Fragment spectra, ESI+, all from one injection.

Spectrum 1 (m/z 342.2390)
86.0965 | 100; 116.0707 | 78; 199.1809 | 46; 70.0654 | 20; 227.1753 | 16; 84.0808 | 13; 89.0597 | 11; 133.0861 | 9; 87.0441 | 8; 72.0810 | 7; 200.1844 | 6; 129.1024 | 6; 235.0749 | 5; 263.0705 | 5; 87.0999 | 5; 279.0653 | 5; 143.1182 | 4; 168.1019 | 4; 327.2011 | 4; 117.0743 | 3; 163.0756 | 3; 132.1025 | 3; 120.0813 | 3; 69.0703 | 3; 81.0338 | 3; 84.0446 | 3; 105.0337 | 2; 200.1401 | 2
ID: [M+H]+ of C17H31N3O4; a weak lead is Ile-Ile-Pro, CCC(C)C(N)C(=O)NC(C(=O)N1CCCC1C(=O)O)C(C)CC or something close to it. (p = 0.52). Observed at 2.3 min.
Peak formulas, by exact mass: 70.0654 C4H8N+ | 72.0810 C4H10N+ | 84.0808 C5H10N+ | 86.0965 C5H12N+ | 87.0441 C4H7O2+ | 116.0707 C5H10NO2+ | 129.1024 C6H13N2O+ | 143.1182 C7H15N2O+ | 168.1019 C9H14NO2+ | 199.1809 C11H23N2O+ | 227.1753 C12H23N2O2+
Chance of each structure for C17H31N3O4 [M+H]+: Ile-Ile-Pro, CCC(C)C(N)C(=O)NC(C(=O)N1CCCC1C(=O)O)C(C)CC, p=0.25 | Ile-Leu-Pro, CCC(C)C(N)C(=O)NC(CC(C)C)C(=O)N1CCCC1C(=O)O, p=0.08 | Leu-Ile-Pro, CCC(C)C(NC(=O)C(N)CC(C)C)C(=O)N1CCCC1C(=O)O, p=0.05 | Leu-Leu-Pro, CC(C)CC(N)C(=O)NC(CC(C)C)C(=O)N1CCCC1C(=O)O, p=0.05 | something else, p=0.57

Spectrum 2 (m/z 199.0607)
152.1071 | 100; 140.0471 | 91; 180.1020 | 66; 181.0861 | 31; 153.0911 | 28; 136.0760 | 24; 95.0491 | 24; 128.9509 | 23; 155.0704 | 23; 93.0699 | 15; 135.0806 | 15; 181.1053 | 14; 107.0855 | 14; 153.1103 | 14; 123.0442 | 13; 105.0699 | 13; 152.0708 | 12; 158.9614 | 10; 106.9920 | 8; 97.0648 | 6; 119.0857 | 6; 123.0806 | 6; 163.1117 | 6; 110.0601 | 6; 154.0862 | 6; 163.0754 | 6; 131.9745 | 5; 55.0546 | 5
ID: Ion formula probably C9H11O5+. A better scan would help confirm this. Much of the strong signal is not assigned to this ion. Observed at 2.3 min.

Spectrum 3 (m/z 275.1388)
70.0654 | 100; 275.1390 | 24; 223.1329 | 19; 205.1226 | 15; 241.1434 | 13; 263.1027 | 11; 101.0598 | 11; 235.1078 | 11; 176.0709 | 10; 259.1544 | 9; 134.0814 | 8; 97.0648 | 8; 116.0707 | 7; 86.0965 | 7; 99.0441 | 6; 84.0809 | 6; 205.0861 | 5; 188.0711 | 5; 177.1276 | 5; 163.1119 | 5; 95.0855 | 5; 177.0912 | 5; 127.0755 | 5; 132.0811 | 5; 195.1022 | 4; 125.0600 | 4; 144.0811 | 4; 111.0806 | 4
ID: C15H19N2O3+; most likely C15H18N2O3 as [M+H]+. No structure assigned. (p = 0.85). Observed at 2.4 min.
Peak formulas, by exact mass: 70.0654 C4H8N+ | 84.0809 C5H10N+ | 86.0965 C5H12N+ | 95.0855 C7H11+ | 97.0648 C6H9O+ | 99.0441 C5H7O2+ | 101.0598 C5H9O2+ | 111.0806 C7H11O+ | 116.0707 C5H10NO2+ | 125.0600 C7H9O2+ | 127.0755 C7H11O2+ | 132.0811 C9H10N+ | 134.0814 C5H12NO3+ | 144.0811 C10H10N+ | 163.1119 C11H15O+ | 176.0709 C10H10NO2+ | 177.0912 C11H13O2+ | 177.1276 C12H17O+ | 188.0711 C11H10NO2+ | 195.1022 C11H15O3+ | 205.0861 C12H13O3+ | 205.1226 C13H17O2+ | 235.1078 C12H15N2O3+ | 275.1390 precursor

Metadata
Sample origin: Homo sapiens
MS platform: Q Exactive
Study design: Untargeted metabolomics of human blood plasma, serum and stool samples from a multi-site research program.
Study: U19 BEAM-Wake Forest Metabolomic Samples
